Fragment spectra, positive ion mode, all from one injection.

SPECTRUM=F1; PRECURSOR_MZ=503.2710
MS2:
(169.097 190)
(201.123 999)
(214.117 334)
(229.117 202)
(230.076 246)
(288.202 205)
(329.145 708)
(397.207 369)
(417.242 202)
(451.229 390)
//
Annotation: No confident formula. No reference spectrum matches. Observed at 4.0 min.

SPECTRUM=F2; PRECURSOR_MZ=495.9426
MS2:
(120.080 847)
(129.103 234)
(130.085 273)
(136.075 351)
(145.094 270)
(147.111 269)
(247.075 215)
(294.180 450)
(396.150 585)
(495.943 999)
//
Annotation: Small ions: 147.111 C6H15N2O2+, 120.080 C8H10N+. No confident formula. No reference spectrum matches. Observed at 4.0 min.

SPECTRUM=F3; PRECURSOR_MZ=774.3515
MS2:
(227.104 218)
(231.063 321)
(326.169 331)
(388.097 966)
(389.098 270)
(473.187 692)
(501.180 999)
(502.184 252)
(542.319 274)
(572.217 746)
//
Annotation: No confident formula. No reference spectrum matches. Observed at 3.9 min.

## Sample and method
Sample origin: Homo sapiens
Instrument: maXis
Preparation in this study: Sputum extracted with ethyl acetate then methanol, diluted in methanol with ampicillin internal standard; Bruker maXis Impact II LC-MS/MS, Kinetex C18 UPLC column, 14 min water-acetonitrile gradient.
Run details: material: sputum; clinical group: cystic fibrosis; extract: ethyl acetate and methanol; method: Bruker maXis Impact II, C18 reversed-phase LC-MS/MS
Data set: Longitudinal CF Sputum Samples
